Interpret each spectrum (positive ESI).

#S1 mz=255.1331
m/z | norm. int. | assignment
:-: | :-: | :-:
148.109 | 0.60 | 
149.112 | 0.09 | 
163.121 | 0.05 | C10H15N2+ (C2H4O4 lost)
175.121 | 1.00 | C11H15N2+ (CH4O4 lost)
176.124 | 0.16 | 
219.112 | 0.14 | C12H15N2O2+ (2 H2O lost)
237.122 | 0.35 | C12H17N2O3+ (H2O lost)
255.132 | 0.07 | C12H19N2O4+ precursor
Tentatively pyrraline, NC(CCCCn1c(C=O)ccc1CO)C(=O)O (C12H18N2O4, [M+H]+). Eluted at 73 s.
Possible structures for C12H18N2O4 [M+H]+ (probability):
- pyrraline, NC(CCCCn1c(C=O)ccc1CO)C(=O)O 0.66
- NCCCCC(C(=O)O)n1c(C=O)ccc1CO (in silico) 0.03
- not listed 0.31

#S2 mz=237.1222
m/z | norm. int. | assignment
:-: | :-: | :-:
125.026 | 0.05 | 
128.069 | 0.04 | C6H10NO2+
130.083 | 0.08 | 
133.081 | 0.06 | 
135.064 | 0.04 | 
146.067 | 0.05 | 
148.108 | 0.44 | 
158.090 | 0.04 | 
175.121 | 1.00 | C11H15N2+ (CH2O3 lost)
176.104 | 0.17 | 
219.110 | 0.20 | C12H15N2O2+ (H2O lost)
237.122 | 0.30 | C12H17N2O3+ precursor
Best ion formula, uncertain: C12H17N2O3+. Eluted at 72 s.
Possible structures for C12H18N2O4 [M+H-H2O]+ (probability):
- pyrraline, NC(CCCCn1c(C=O)ccc1CO)C(=O)O 0.30
- not listed 0.70

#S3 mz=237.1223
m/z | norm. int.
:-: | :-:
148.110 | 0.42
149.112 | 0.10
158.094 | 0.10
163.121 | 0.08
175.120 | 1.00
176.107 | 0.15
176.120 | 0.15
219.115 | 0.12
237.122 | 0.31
The ion is C12H17N2O3+. A better scan would help confirm this. Eluted at 74 s.

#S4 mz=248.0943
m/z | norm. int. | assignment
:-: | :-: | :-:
88.034 | 0.04 | 
107.045 | 0.05 | 
125.057 | 0.05 | C7H9O2+
132.098 | 0.09 | 
135.038 | 0.06 | 
143.009 | 0.05 | 
153.052 | 0.19 | 
171.063 | 0.16 | C8H11O4+ (C2H7NS lost)
201.120 | 0.11 | 
231.068 | 1.00 | C10H15O4S+ (NH3 lost)
232.070 | 0.09 | 
233.063 | 0.06 | 
248.093 | 0.33 | C10H18NO4S+ precursor
Best ion formula, uncertain: C10H18NO4S+. A better scan would help confirm this. Eluted at 80 s.

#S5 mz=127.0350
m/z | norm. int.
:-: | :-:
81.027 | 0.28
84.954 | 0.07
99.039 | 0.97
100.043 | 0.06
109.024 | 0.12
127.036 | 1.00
Precursor loses H2O to 109.024, CO to 99.039. No formula scored well. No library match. Eluted at 81 s.

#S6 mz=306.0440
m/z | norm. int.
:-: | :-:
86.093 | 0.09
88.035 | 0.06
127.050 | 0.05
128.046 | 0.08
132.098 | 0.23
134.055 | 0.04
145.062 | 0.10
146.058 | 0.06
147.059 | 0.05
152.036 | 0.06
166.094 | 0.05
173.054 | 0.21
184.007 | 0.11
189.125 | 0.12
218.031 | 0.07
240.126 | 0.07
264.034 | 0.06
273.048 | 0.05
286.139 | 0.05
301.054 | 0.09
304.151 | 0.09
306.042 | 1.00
The ion is C9H17NNaO5S2+. Another ion of the same compound would help confirm this. Eluted at 84 s.

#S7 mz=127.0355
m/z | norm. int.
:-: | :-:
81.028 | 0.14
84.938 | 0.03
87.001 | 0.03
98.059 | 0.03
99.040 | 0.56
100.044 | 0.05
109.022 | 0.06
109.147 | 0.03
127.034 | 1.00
Precursor loses CO to 99.040. Ranked ion formulas (unconfirmed): C4H8NaO3+ (score 0.09, explains 35%). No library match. Eluted at 80 s.

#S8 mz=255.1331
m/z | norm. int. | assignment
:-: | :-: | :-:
84.076 | 0.05 | 
148.109 | 0.59 | 
149.113 | 0.10 | 
158.094 | 0.04 | 
163.118 | 0.07 | 
175.121 | 1.00 | C11H15N2+ (CH4O4 lost)
176.122 | 0.16 | 
191.117 | 0.05 | C11H15N2O+ (CH2O2 + H2O lost)
219.111 | 0.11 | C12H15N2O2+ (2 H2O lost)
237.122 | 0.26 | C12H17N2O3+ (H2O lost)
238.126 | 0.04 | 
255.133 | 0.20 | C12H19N2O4+ precursor
Tentatively pyrraline, NC(CCCCn1c(C=O)ccc1CO)C(=O)O (C12H18N2O4, [M+H]+). Class: Carboxylic acids and derivatives. Eluted at 72 s.
Possible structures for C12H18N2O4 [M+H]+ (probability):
- pyrraline, NC(CCCCn1c(C=O)ccc1CO)C(=O)O 0.66
- NCCCCC(C(=O)O)n1c(C=O)ccc1CO (in silico) 0.03
- not listed 0.31

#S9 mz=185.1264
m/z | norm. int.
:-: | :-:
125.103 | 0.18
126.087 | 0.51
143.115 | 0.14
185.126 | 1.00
Best ion formula, uncertain: C9H17N2O2+. A better scan would help confirm this. Eluted at 76 s.

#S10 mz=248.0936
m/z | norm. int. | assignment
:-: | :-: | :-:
107.044 | 0.07 | 
135.044 | 0.06 | C8H7O2+
153.052 | 0.13 | 
171.064 | 0.13 | C8H11O4+ (C2H7NS lost)
183.042 | 0.04 | 
201.125 | 0.08 | 
231.069 | 1.00 | C10H15O4S+ (NH3 lost)
232.068 | 0.21 | 
248.097 | 0.28 | C10H18NO4S+ precursor
Best ion formula, uncertain: C10H18NO4S+. A better scan would help confirm this. Eluted at 79 s.

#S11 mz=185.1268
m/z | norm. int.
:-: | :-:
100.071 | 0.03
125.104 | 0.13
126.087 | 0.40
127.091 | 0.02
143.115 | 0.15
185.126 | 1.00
The ion is C9H17N2O2+. A better scan would help confirm this. Eluted at 77 s.

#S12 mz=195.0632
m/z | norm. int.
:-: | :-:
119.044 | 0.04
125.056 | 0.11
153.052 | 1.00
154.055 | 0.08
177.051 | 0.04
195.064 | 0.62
Best ion formula, uncertain: C10H11O4+. A better scan would help confirm this. Much of the strong signal is not assigned to this ion. Eluted at 81 s.

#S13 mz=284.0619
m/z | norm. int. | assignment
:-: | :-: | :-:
116.050 | 0.04 | C8H6N+
130.047 | 0.13 | 
153.002 | 0.16 | C4H9O2S2+
162.022 | 0.10 | C5H8NO3S+
196.045 | 0.68 | C6H14NO2S2+ (C3H4O3 lost)
225.023 | 0.27 | C7H13O4S2+ (C2H5NO lost)
226.023 | 0.04 | 
238.054 | 0.56 | C8H16NO3S2+ (CH2O2 lost)
240.053 | 0.05 | 
242.050 | 1.00 | C7H16NO4S2+ (C2H2O lost)
243.056 | 0.17 | 
244.045 | 0.05 | 
266.053 | 0.10 | C9H16NO4S2+ (H2O lost)
284.061 | 0.46 | C9H18NO5S2+ precursor
Tentatively 2-acetamido-3-(2-ethylsulfonylethylsulfanyl)propanoic acid, CCS(=O)(=O)CCSCC(NC(C)=O)C(=O)O (C9H17NO5S2, [M+H]+). Eluted at 84 s.
Possible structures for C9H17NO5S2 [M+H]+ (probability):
- 2-acetamido-3-(2-ethylsulfonylethylsulfanyl)propanoic acid, CCS(=O)(=O)CCSCC(NC(C)=O)C(=O)O 0.51
- CC(=O)NC(CSCCCS(C)(=O)=O)C(=O)O (in silico) 0.03
- not listed 0.46

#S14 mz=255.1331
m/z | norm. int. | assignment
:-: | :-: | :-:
148.109 | 0.46 | 
149.113 | 0.06 | 
158.092 | 0.06 | 
175.121 | 1.00 | C11H15N2+ (CH4O4 lost)
176.119 | 0.10 | 
219.112 | 0.12 | C12H15N2O2+ (2 H2O lost)
237.121 | 0.28 | C12H17N2O3+ (H2O lost)
255.134 | 0.07 | C12H19N2O4+ precursor
Tentatively pyrraline, NC(CCCCn1c(C=O)ccc1CO)C(=O)O (C12H18N2O4, [M+H]+). Eluted at 75 s.
Possible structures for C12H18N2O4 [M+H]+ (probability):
- pyrraline, NC(CCCCn1c(C=O)ccc1CO)C(=O)O 0.66
- NCCCCC(C(=O)O)n1c(C=O)ccc1CO (in silico) 0.03
- not listed 0.31

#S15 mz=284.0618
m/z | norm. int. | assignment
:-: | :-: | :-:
153.000 | 0.16 | C7H5O2S+
162.018 | 0.08 | 
196.044 | 0.58 | C6H14NO2S2+ (C3H4O3 lost)
197.049 | 0.08 | 
225.025 | 0.20 | C7H13O4S2+ (C2H5NO lost)
238.056 | 0.39 | C8H16NO3S2+ (CH2O2 lost)
242.051 | 1.00 | C7H16NO4S2+ (C2H2O lost)
243.055 | 0.06 | 
244.046 | 0.09 | 
266.052 | 0.10 | C9H16NO4S2+ (H2O lost)
284.060 | 0.18 | C9H18NO5S2+ precursor
Tentatively 2-acetamido-3-(2-ethylsulfonylethylsulfanyl)propanoic acid, CCS(=O)(=O)CCSCC(NC(C)=O)C(=O)O (C9H17NO5S2, [M+H]+). Eluted at 83 s.
Possible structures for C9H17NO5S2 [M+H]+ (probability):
- 2-acetamido-3-(2-ethylsulfonylethylsulfanyl)propanoic acid, CCS(=O)(=O)CCSCC(NC(C)=O)C(=O)O 0.50
- CC(=O)NC(CSCCCS(C)(=O)=O)C(=O)O (in silico) 0.03
- not listed 0.47

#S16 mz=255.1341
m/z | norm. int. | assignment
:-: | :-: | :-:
82.060 | 0.09 | 
84.079 | 0.08 | C5H10N+
128.068 | 0.05 | 
130.082 | 0.07 | 
148.108 | 1.00 | 
149.112 | 0.19 | 
150.087 | 0.18 | 
151.096 | 0.07 | C6H15O4+
165.133 | 0.07 | 
167.118 | 0.05 | C9H15N2O+ (C3H4O3 lost)
169.939 | 0.06 | 
175.120 | 0.93 | 
176.102 | 0.13 | 
176.124 | 0.17 | 
178.119 | 0.05 | 
192.108 | 0.08 | 
196.065 | 0.06 | 
213.122 | 0.22 | C10H17N2O3+ (C2H2O lost)
219.112 | 0.09 | C12H15N2O2+ (2 H2O lost)
237.119 | 0.70 | 
239.141 | 0.10 | 
255.132 | 1.00 | C12H19N2O4+ precursor
Tentatively pyrraline, NC(CCCCn1c(C=O)ccc1CO)C(=O)O (C12H18N2O4, [M+H]+). Eluted at 71 s.
Possible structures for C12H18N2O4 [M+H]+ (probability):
- pyrraline, NC(CCCCn1c(C=O)ccc1CO)C(=O)O 0.63
- NCCCCC(C(=O)O)n1c(C=O)ccc1CO (in silico) 0.03
- not listed 0.34

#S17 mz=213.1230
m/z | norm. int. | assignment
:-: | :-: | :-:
104.998 | 0.03 | 
121.020 | 0.03 | 
123.090 | 0.05 | C7H11N2+ (C3H6O3 lost)
135.087 | 0.15 | 
139.085 | 0.06 | C7H11N2O+ (C3H6O2 lost)
143.055 | 0.04 | 
151.037 | 0.04 | 
151.085 | 0.03 | C8H11N2O+ (C2H6O2 lost)
153.014 | 0.04 | 
154.077 | 0.03 | 
154.811 | 0.03 | 
155.068 | 0.04 | C8H11O3+ (C2H6N2 lost)
165.051 | 0.05 | 
169.131 | 0.03 | 
175.090 | 0.03 | 
175.922 | 0.02 | 
177.102 | 0.17 | C10H13N2O+ (2 H2O lost)
194.064 | 0.03 | 
195.111 | 0.13 | C10H15N2O2+ (H2O lost)
196.113 | 0.03 | 
206.934 | 0.03 | 
213.121 | 1.00 | C10H17N2O3+ precursor
Best ion formula, uncertain: C10H17N2O3+. Eluted at 72 s.

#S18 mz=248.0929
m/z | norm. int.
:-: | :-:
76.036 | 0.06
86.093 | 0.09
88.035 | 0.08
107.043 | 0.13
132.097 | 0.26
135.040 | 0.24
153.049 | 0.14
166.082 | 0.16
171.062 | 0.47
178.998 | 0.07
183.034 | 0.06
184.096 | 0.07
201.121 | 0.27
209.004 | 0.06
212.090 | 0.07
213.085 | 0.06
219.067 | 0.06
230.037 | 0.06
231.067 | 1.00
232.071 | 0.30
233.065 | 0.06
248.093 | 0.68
Best ion formula, uncertain: C10H18NO4S+. A better scan would help confirm this. Eluted at 78 s.

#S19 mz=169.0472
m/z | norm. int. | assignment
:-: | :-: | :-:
93.029 | 0.35 | C4H6NaO+ (C2H4O3 lost)
99.038 | 0.06 | 
113.005 | 0.05 | 
123.956 | 0.06 | 
125.055 | 0.54 | C5H10NaO2+ (CO2 lost)
137.068 | 0.08 | 
141.053 | 0.07 | C5H10NaO3+ (CO lost)
144.023 | 0.10 | 
151.045 | 0.20 | 
151.096 | 0.07 | 
169.047 | 1.00 | C6H10NaO4+ precursor
Best ion formula, uncertain: C6H10NaO4+. Eluted at 83 s.
Possible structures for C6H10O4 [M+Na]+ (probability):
- Isosorbide, OC1COC2C(O)COC12 0.20
- not listed 0.80

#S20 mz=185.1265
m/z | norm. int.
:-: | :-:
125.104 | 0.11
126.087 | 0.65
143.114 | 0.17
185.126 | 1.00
Best ion formula, uncertain: C9H17N2O2+. A better scan would help confirm this. Eluted at 75 s.

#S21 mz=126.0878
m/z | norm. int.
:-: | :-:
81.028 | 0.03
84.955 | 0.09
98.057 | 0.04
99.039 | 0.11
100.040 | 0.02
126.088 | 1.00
Precursor loses C2H4 to 98.057. No formula scored well. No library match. Eluted at 77 s.

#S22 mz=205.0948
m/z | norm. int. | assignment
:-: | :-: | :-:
144.077 | 0.06 | 
146.058 | 0.25 | C9H8NO+ (C2H5NO lost)
159.090 | 0.04 | C10H11N2+ tryptophan immonium
188.068 | 1.00 | C11H10NO2+ (NH3 lost)
189.070 | 0.04 | 
205.097 | 0.18 | C11H13N2O2+ precursor
Likely Tryptophan, NC(Cc1c[nH]c2ccccc12)C(=O)O (C11H12N2O2, [M+H]+). Eluted at 81 s.
Possible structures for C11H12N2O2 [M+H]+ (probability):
- Tryptophan, NC(Cc1c[nH]c2ccccc12)C(=O)O 0.82
- not listed 0.18

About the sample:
Organism or sample type: Homo sapiens
Acquired on: maXis
Clinical group: healthy
Material: urine
Study: DrugMetabolism
Accession: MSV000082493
